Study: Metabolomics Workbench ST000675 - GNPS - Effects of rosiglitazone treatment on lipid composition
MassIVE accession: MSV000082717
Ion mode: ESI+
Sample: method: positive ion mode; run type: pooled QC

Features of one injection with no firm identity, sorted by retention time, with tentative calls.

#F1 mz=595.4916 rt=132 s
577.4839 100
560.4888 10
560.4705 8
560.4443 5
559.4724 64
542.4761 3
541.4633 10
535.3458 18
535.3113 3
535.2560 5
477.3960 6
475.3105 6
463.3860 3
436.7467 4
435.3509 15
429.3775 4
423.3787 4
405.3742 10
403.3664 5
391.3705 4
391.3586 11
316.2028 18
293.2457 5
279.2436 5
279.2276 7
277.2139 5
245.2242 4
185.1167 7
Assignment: Likely formula C36H66O6 ([M+H]+, ion C36H67O6+).
Annotated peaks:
577.4839 C36H65O5+
559.4724 C36H63O4+
541.4633 C36H61O3+
477.3960 C30H53O4+
405.3742 C27H49O2+
391.3586 C26H47O2+
316.2028 C20H28O3+•
185.1167 C10H17O3+

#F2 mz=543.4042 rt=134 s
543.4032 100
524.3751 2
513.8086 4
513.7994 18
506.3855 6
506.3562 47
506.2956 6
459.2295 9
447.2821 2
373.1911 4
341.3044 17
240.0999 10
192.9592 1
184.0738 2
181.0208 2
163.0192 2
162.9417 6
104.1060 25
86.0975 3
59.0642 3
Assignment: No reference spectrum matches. No confident formula. Low-mass fragments fit 104.1060 C5H14NO+, 86.0975 C5H12N+.

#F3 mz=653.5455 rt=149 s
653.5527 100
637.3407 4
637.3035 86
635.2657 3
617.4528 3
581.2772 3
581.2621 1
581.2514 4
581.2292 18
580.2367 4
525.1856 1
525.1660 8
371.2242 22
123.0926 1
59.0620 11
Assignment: Tentative composition C38H73N2O6+. Another ion of the same compound would help confirm this.

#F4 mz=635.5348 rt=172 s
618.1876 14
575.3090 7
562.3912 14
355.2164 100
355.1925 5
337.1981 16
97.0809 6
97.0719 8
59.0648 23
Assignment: Tentative composition C38H71N2O5+. Another ion of the same compound would help confirm this.

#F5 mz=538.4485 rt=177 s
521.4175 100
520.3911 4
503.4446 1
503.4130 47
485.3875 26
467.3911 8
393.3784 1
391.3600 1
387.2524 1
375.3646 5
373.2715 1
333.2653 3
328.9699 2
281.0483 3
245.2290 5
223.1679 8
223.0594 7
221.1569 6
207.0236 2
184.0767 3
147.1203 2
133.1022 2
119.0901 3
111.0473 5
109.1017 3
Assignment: Tentative composition C32H60NO5+.
Annotated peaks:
521.4175 C32H57O5+
503.4130 C32H55O4+
467.3911 C32H51O2+
375.3646 C26H47O+

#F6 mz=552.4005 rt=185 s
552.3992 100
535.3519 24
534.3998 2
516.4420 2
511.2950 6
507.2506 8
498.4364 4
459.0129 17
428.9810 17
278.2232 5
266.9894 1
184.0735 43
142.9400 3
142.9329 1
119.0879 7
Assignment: Tentative composition C28H59NO7P+.

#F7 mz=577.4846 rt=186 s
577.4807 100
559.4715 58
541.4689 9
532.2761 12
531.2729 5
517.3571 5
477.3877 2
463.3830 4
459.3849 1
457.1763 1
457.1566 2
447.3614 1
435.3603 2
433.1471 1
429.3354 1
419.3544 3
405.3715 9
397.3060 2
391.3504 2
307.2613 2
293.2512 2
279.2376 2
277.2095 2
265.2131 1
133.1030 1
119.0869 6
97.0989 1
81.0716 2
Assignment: Tentative composition C36H65O5+. A better scan would help confirm this.
Annotated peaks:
577.4807 C36H65O5+ precursor
559.4715 C36H63O4+
419.3544 C27H47O3+
405.3715 C27H49O2+
119.0869 C9H11+

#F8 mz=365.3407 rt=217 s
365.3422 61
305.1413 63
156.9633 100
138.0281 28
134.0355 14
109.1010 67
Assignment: Tentative composition C24H45O2+. A better scan would help confirm this.

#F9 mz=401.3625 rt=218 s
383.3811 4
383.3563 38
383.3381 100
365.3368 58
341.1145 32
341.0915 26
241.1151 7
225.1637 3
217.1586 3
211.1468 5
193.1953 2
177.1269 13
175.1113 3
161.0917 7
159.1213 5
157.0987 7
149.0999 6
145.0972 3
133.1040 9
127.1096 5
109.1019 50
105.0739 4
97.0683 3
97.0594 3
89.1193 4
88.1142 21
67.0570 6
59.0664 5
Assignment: Tentative composition C24H49O4+. Another ion of the same compound would help confirm this.

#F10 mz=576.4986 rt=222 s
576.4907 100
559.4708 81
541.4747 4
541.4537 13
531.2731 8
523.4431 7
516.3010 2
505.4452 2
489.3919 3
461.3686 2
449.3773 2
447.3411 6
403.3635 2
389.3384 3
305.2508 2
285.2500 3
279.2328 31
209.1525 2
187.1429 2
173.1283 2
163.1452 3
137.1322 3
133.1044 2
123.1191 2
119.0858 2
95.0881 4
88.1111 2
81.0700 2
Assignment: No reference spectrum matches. Ranked ion formulas (unconfirmed): C36H66NO4+, score 0.87. If right, neutral C36H62O4, [M+NH4]+. Under C36H66NO4+: fragment formulas: 559.4708 C36H63O4+, 279.2328 C18H31O2+. Losses from the precursor: NH3 to 559.4708.

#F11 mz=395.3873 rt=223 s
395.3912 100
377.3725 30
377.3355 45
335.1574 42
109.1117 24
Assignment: Tentative composition C24H52NaO2+.

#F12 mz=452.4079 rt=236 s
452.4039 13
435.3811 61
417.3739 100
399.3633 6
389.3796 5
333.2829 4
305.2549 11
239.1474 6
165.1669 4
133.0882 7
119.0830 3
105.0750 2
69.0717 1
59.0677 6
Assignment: Likely formula C28H50O3 ([M+NH4]+, ion C28H54NO3+).
Annotated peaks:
435.3811 C28H51O3+
417.3739 C28H49O2+
399.3633 C28H47O+
389.3796 C27H49O+
Structure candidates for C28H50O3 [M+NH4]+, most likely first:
15-(5-nonylfuran-2-yl)pentadecanoic acid, CCCCCCCCCc1ccc(CCCCCCCCCCCCCCC(=O)O)o1 (40%)
not listed (60%)

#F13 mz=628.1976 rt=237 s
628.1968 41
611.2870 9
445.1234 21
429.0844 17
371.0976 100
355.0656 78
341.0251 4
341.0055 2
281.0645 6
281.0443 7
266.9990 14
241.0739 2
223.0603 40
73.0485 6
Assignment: Reads as siloxane background ion.

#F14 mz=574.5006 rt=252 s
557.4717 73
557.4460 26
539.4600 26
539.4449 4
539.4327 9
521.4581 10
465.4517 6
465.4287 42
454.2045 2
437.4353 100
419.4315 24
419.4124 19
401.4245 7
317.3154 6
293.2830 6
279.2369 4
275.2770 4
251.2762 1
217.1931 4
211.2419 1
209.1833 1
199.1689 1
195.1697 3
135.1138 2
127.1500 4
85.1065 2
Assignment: Tentative composition C33H68NO6+. A better scan would help confirm this.

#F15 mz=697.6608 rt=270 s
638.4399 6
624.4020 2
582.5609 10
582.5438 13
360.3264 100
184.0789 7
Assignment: Tentative composition C44H86N2NaO2+.
Annotated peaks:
582.5609 C38H73NNaO+
